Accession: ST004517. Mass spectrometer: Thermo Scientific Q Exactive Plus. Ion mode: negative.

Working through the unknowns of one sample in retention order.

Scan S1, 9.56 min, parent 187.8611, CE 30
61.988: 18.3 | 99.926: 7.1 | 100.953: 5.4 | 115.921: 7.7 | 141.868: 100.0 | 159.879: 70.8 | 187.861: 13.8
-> Reads as inorganic or metal-containing ion. (p = 0.80)

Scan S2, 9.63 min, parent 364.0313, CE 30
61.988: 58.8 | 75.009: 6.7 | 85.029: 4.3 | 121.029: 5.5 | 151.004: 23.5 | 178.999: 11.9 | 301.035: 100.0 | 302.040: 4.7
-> No confident match or formula.

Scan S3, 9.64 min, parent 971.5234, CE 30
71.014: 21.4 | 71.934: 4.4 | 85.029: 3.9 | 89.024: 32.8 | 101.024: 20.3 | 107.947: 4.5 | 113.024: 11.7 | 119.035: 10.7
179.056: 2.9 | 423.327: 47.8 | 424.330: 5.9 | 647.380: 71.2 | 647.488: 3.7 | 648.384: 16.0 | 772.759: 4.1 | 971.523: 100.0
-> C49H79O19-; most likely C49H80O19 as [M-H]-. No structure assigned. (p = 0.84).
Annotated peaks: 971.523 = C49H79O19- (precursor); 647.488 = C39H67O7-; 647.380 = C36H55O10-; 423.327 = C29H43O2-; 179.056 = C6H11O6-; 119.035 = C4H7O4-; 113.024 = C5H5O3-; 101.024 = C4H5O3-; 89.024 = C3H5O3-; 85.029 = C4H5O2-; 71.014 = C3H3O2-

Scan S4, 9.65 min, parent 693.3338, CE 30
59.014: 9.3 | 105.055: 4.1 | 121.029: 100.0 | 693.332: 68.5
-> Tentative formulas, best first: C37H49N4O7S- (score 0.08, explains 78%).

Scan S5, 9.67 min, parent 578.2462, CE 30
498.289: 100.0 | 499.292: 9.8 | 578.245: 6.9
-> Tentative composition C26H44NO9S2-. This scan alone may not settle the call. (p = 0.87).
Annotated peaks: 578.245 = C26H44NO9S2- (precursor); 498.289 = C26H44NO6S-

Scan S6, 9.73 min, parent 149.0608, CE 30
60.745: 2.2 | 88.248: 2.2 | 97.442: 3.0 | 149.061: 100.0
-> Ion formula C9H9O2-; adduct and structure open. This scan alone may not settle the call.

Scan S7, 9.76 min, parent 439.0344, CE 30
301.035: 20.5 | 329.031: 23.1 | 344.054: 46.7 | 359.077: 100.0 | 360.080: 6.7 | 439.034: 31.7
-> [M-H]- of C18H16O11S; a weak lead is Jaceidin 4'-O-sulfate, COc1cc(-c2oc3cc(O)c(OC)c(O)c3c(=O)c2OC)ccc1OS(=O)(=O)O or something close to it. Likely class: Flavonoids. (p = 0.51).
Annotated peaks: 439.034 = C18H15O11S- (precursor); 359.077 = C18H15O8-; 344.054 = C17H12O8-•; 329.031 = C16H9O8-; 301.035 = C15H9O7-

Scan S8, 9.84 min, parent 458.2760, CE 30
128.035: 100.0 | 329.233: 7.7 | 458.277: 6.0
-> C23H40NO8-; most likely C23H41NO8 as [M-H]-. No structure assigned. Likely class: Carboxylic acids and derivatives. (p = 0.85).
Annotated peaks: 458.277 = C23H40NO8- (precursor); 329.233 = C18H33O5-; 128.035 = C5H6NO3-

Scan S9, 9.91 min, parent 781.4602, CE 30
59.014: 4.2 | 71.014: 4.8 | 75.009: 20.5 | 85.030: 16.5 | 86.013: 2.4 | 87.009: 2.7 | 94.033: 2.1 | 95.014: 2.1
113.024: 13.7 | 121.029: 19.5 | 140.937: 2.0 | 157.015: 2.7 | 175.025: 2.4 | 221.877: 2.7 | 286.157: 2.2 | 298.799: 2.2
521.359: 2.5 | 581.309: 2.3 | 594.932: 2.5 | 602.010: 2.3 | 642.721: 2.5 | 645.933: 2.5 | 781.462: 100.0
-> Unknown.

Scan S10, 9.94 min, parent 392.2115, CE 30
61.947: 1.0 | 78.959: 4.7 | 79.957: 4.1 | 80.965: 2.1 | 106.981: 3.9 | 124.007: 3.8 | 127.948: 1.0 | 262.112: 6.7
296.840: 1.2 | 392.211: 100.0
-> Tentatively the lipid FA 16:1;O2 amide of taurine (C18H35NO6S, [M-H]-). (p = 0.52).
Annotated peaks: 392.211 = C18H34NO6S- (precursor); 262.112 = C11H20NO4S-; 124.007 = C2H6NO3S-; 106.981 = C2H3O3S-; 80.965 = HO3S-

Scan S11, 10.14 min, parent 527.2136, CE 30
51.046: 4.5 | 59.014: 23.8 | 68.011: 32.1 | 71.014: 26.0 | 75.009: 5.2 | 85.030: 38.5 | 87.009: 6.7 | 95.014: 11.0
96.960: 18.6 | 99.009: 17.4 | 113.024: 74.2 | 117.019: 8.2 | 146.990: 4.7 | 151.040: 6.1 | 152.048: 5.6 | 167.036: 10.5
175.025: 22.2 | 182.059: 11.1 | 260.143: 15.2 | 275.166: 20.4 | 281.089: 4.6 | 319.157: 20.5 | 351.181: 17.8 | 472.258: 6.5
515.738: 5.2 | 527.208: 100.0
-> Losses from the precursor: C6H8O6 to 351.181.

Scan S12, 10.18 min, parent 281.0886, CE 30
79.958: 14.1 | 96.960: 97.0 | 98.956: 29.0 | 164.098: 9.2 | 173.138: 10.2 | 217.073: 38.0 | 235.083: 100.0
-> Tentative composition C10H17O9-. This scan alone may not settle the call.

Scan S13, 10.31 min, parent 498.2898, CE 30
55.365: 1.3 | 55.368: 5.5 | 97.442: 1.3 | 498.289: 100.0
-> Tentative composition C26H44NO6S-. This scan alone may not settle the call.

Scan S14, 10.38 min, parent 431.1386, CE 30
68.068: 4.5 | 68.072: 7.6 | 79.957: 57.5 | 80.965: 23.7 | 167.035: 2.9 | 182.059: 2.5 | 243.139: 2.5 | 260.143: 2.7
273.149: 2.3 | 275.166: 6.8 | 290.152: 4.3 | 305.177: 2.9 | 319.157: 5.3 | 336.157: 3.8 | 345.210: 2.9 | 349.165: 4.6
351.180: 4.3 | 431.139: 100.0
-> Tentative composition C19H27O9S-. (p = 0.51).
Annotated peaks: 431.139 = C19H27O9S- (precursor); 351.180 = C19H27O6-; 349.165 = C19H25O6-; 275.166 = C17H23O3-; 273.149 = C17H21O3-; 243.139 = C16H19O2-; 167.035 = C8H7O4-; 80.965 = HO3S-

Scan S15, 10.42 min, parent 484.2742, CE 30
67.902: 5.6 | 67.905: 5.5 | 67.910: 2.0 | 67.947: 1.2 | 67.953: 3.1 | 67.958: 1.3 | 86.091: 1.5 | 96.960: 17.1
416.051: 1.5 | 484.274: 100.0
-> C25H42NO6S-; most likely C25H43NO6S as [M-H]-. No structure assigned. Likely class: Steroids and steroid derivatives. This scan alone may not settle the call. (p = 0.89).
Annotated peaks: 484.274 = C25H42NO6S- (precursor); 96.960 = HO4S-

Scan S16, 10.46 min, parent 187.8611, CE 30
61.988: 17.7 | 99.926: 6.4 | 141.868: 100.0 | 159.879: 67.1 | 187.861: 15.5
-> Reads as inorganic or metal-containing ion. (p = 0.80)
